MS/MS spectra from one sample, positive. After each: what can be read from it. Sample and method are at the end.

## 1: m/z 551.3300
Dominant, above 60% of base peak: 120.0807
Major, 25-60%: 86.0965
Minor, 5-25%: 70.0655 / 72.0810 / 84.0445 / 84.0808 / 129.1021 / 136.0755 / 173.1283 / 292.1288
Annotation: Small ions: 120.0807 C8H10N+, 86.0965 C5H12N+, 84.0808 C5H10N+, 84.0445 C4H6NO+, 72.0810 C4H10N+, 70.0655 C4H8N+. Possible markers: 120.0807 (phenylalanine immonium), 86.0965 (leucine or isoleucine immonium), 84.0808 (lysine or pipecolate immonium). Ranked ion formulas (unconfirmed): C29H47N2O8+ 0.08. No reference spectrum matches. Elutes at 1.8 min.

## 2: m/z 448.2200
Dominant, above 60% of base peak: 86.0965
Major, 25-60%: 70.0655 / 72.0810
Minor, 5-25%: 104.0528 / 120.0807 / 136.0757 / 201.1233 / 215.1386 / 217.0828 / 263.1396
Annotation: Small ions: 120.0807 C8H10N+, 86.0965 C5H12N+, 72.0810 C4H10N+, 70.0655 C4H8N+. Possible markers: 120.0807 (phenylalanine immonium), 86.0965 (leucine or isoleucine immonium), 70.0655 (proline immonium). No confident formula. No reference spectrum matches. Elutes at 1.8 min.

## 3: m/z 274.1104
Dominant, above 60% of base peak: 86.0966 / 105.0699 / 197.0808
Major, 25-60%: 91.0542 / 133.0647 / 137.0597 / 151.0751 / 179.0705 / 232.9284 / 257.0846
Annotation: Tentative composition C12H20NO4S+. (p = 0.80). Elutes at 1.9 min.
Fragment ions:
  91.0542 = C7H7+ (C5H13NO4S lost)
  105.0699 = C8H9+ (C4H11NO4S lost)
  133.0647 = C9H9O+ (C3H11NO3S lost)
  137.0597 = C8H9O2+ (C4H11NO2S lost)
  151.0751 = C9H11O2+ (C3H9NO2S lost)
  179.0705 = C10H11O3+ (C2H9NOS lost)
  197.0808 = C10H13O4+ (C2H7NS lost)
  257.0846 = C12H17O4S+ (NH3 lost)

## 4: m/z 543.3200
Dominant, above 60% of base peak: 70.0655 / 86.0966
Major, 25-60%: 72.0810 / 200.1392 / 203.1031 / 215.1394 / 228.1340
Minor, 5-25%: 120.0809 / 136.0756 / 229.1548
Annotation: Small ions: 120.0809 C8H10N+, 86.0966 C5H12N+, 72.0810 C4H10N+, 70.0655 C4H8N+. Possible markers: 120.0809 (phenylalanine immonium), 86.0966 (leucine or isoleucine immonium), 70.0655 (proline immonium). No confident formula. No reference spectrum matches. Elutes at 2.2 min.

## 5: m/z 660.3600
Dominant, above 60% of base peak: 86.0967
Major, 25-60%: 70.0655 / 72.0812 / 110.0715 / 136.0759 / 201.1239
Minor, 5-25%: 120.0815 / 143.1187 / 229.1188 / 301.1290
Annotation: Small ions: 143.1187 C7H15N2O+, 120.0815 C8H10N+, 86.0967 C5H12N+, 72.0812 C4H10N+, 70.0655 C4H8N+. Possible markers: 86.0967 (leucine or isoleucine immonium), 70.0655 (proline immonium). No confident formula. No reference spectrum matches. Elutes at 2.3 min.

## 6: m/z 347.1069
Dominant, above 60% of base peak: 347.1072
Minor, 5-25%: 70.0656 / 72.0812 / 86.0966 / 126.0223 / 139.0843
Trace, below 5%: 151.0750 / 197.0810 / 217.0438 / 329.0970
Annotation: Neutral losses: H2O to 329.0970. Small ions: 86.0966 C5H12N+, 72.0812 C4H10N+, 70.0656 C4H8N+. Possible markers: 86.0966 (leucine or isoleucine immonium), 70.0656 (proline immonium). No confident formula. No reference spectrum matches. Elutes at 2.5 min.

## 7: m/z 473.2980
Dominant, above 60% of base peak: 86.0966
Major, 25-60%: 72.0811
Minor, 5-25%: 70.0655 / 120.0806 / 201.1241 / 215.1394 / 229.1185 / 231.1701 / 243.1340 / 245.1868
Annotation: Tentative composition C22H41N4O7+. (p = 0.76). Elutes at 2.6 min.
Fragment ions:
  70.0655 = C4H8N+
  72.0811 = C4H10N+
  86.0966 = C5H12N+
  120.0806 = C8H10N+
  201.1241 = C9H17N2O3+
  215.1394 = C10H19N2O3+
  229.1185 = C10H17N2O4+
  231.1701 = C11H23N2O3+
  243.1340 = C11H19N2O4+
  245.1868 = C12H25N2O3+

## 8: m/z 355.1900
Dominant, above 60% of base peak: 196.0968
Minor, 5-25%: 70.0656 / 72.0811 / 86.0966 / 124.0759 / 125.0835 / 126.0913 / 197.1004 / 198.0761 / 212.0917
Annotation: Small ions: 86.0966 C5H12N+, 72.0811 C4H10N+, 70.0656 C4H8N+. No confident formula. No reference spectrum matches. Elutes at 2.6 min.

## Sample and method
Source: Mus musculus
Instrument: Q Exactive
Preparation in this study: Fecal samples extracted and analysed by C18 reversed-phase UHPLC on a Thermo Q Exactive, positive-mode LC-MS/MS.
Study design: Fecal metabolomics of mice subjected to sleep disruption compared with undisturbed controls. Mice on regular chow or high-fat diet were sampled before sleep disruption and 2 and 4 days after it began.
This injection: method: C18 RP UHPLC, Q Exactive, positive mode; treatment: sleep disruption; medium: high-fat diet; material: feces; time: before sleep disruption; latitude and longitude as deposited: 42.06 N, 87.67 W; strain: C57BL/6N
Dataset: ONR MouseStudy
Tags: Sleep Disruption
